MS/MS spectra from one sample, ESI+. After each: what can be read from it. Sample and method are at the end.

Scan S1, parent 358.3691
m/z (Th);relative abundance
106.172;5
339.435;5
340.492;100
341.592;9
Composition C22H48NO2+; not identified further. RT 1743 s.

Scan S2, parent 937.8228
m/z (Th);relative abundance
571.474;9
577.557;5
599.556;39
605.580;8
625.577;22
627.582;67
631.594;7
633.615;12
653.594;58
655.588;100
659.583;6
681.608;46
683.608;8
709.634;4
Ion formula probably C61H109O6+. This scan alone may not settle the call. RT 1745 s.

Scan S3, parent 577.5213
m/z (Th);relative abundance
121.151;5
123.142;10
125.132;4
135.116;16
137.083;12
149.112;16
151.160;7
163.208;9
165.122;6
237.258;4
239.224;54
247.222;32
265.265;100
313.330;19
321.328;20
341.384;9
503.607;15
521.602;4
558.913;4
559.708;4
Composition C37H69O4+; not identified further. This scan alone may not settle the call. Some main peaks are unassigned, so the spectrum may be mixed. RT 1733 s.

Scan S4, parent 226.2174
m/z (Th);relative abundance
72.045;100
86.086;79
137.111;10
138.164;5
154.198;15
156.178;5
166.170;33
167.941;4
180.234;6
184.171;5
Ion formula probably C14H28NO+. RT 1734 s.

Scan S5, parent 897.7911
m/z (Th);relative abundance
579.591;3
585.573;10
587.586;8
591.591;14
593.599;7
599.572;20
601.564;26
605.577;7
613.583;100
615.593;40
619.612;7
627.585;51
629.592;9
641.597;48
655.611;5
Ion formula probably C56H106NaO6+. Another ion of the same compound would help confirm this. RT 1735 s.

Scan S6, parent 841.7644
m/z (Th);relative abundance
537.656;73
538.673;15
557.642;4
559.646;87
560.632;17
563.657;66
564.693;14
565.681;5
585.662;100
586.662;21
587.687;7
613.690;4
Ion formula probably C53H102NaO5+. Another ion of the same compound would help confirm this. RT 1738 s.

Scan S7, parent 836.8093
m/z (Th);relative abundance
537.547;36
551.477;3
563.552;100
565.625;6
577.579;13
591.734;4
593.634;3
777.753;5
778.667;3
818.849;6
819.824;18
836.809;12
Composition C53H106NO5+; not identified further. This scan alone may not settle the call. RT 1737 s.

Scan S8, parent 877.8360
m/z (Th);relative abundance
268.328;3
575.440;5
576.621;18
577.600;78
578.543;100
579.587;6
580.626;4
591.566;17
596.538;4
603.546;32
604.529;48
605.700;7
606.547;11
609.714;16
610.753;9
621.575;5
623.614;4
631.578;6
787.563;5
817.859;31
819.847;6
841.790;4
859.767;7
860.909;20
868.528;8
Ion formula probably C55H109N2O5+. RT 1739 s.

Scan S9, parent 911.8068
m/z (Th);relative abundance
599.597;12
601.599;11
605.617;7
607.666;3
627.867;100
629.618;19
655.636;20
Composition C57H108NaO6+; not identified further. This scan alone may not settle the call. Some main peaks are unassigned, so the spectrum may be mixed. RT 1746 s.

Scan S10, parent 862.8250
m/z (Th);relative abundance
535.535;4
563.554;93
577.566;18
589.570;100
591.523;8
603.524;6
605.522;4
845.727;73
Ion formula probably C55H108NO5+. This scan alone may not settle the call. Some main peaks are unassigned, so the spectrum may be mixed. RT 1735 s.

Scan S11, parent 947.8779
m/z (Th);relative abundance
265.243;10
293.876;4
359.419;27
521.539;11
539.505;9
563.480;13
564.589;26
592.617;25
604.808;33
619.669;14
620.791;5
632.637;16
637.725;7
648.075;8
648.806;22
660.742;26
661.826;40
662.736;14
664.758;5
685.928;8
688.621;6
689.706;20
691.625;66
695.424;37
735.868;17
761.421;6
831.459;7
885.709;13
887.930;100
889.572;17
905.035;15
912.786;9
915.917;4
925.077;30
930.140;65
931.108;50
Ion formula probably C59H115N2O6+. Another ion of the same compound would help confirm this. RT 1747 s.

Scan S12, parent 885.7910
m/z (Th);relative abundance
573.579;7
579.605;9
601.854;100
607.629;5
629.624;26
Composition C55H106NaO6+; not identified further. This scan alone may not settle the call. Some main peaks are unassigned, so the spectrum may be mixed. RT 1750 s.

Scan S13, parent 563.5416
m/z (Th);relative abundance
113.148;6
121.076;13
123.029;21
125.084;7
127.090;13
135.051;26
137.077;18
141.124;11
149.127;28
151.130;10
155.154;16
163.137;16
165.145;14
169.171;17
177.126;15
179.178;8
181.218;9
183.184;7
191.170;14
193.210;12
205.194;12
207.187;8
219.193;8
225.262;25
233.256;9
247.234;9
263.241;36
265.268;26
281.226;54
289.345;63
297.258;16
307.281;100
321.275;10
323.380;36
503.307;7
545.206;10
Ion formula probably C37H71O3+. This scan alone may not settle the call. Some main peaks are unassigned, so the spectrum may be mixed. RT 1737 s.

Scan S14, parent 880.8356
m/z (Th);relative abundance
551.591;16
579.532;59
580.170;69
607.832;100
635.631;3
Composition C55H110NO6+; not identified further. RT 1749 s.

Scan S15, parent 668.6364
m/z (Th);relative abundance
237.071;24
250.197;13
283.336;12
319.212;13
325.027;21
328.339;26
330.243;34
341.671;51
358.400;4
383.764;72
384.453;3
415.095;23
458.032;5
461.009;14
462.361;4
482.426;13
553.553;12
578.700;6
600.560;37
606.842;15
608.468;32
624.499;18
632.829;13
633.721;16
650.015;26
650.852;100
Ion formula probably C45H82NO2+. This scan alone may not settle the call. RT 1747 s.

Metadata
Organism or sample type: Homo sapiens
Acquired on: LTQ Orbitrap Velos
Study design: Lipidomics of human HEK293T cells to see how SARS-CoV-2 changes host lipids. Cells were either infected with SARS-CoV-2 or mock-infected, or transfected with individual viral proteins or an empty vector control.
Strain: HEK293T
Time: 48 h
Treatment: viral protein orf7b plasmid
Material: cells
Data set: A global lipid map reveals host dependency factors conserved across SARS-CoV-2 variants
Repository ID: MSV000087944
